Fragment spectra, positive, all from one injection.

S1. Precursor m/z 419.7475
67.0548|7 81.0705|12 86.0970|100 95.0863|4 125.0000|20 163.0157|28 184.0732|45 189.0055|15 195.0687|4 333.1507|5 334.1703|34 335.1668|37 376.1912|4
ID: Small ions: 86.0970 C5H12N+, 81.0705 C6H9+, 67.0548 C5H7+. No confident formula. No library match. RT 990 s.

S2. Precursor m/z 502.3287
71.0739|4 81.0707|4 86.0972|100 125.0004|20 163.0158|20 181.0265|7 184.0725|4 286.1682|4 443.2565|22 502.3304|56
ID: Ion C26H49NO6P+, likely [M+H]+ of C26H48NO6P; structure open. Likely class: Glycerophospholipids. Confidence 0.71. RT 991 s.
Annotated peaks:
m/z 502.3304 C26H49NO6P+ precursor
m/z 443.2565 C23H40O6P+ loss of C3H9N
m/z 181.0265 C5H10O5P+
m/z 163.0158 C5H8O4P+
m/z 125.0004 C2H6O4P+
m/z 86.0972 C5H12N+
m/z 81.0707 C6H9+

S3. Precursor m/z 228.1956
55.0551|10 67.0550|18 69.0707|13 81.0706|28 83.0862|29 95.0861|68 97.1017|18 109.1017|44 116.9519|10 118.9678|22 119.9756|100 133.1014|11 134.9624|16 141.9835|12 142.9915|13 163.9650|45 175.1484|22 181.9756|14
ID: Composition C13H26NO2+; not identified further. Confidence 0.99. RT 1018 s.
Annotated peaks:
m/z 175.1484 C13H19+ loss of 2 H2O + NH3
m/z 133.1014 C10H13+ loss of C3H13NO2
m/z 109.1017 C8H13+ loss of C5H13NO2
m/z 97.1017 C7H13+ loss of C6H13NO2
m/z 95.0861 C7H11+ loss of C6H15NO2
m/z 83.0862 C6H11+ loss of C7H15NO2
m/z 81.0706 C6H9+ loss of C7H17NO2
m/z 69.0707 C5H9+ loss of C8H17NO2
m/z 67.0550 C5H7+ loss of C8H19NO2
m/z 55.0551 C4H7+ loss of C9H19NO2

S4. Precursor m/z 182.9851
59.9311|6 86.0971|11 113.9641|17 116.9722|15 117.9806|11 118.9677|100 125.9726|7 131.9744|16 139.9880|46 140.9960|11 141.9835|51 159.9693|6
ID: Reads as inorganic or metal-containing ion. Confidence 0.80. RT 1007 s.

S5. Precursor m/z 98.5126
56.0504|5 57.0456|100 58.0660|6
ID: No confident formula. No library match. RT 1014 s.

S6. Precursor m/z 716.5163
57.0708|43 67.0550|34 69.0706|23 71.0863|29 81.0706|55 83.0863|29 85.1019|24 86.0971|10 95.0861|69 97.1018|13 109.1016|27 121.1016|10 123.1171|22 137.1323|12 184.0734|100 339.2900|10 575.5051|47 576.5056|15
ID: Small ions: 137.1323 C10H17+, 123.1171 C9H15+, 121.1016 C9H13+, 109.1016 C8H13+, 97.1018 C7H13+, 95.0861 C7H11+, 86.0971 C5H12N+, 85.1019 C6H13+, 83.0863 C6H11+, 81.0706 C6H9+, 71.0863 C5H11+, 69.0706 C5H9+, 67.0550 C5H7+, 57.0708 C4H9+. Tentative formulas, best first: C39H74NO8S+, score 0.11. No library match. RT 1020 s.

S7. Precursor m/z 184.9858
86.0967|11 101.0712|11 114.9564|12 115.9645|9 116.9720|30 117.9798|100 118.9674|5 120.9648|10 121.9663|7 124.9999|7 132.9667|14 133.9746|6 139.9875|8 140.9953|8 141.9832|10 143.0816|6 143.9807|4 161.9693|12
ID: Reads as inorganic or metal-containing ion. Confidence 0.80. RT 996 s.

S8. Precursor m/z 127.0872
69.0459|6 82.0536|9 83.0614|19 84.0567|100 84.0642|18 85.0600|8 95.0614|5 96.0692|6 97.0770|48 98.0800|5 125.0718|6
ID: Tentative composition C6H11N2O+. The call may need more than this one scan. Confidence 0.72. RT 1022 s.
Annotated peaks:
m/z 97.0770 C5H9N2+ loss of CH2O
m/z 95.0614 C5H7N2+ loss of CH4O
m/z 83.0614 C4H7N2+ loss of C2H4O
m/z 69.0459 C3H5N2+ loss of C3H6O

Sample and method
Source: Equus caballus
Material: blood plasma
Health: equine metabolic syndrome
Method: dd-MS2 acquisition
Data set: Metabolomics Workbench ST000244 - GNPS - Metabolomic Diagnosis in Horse
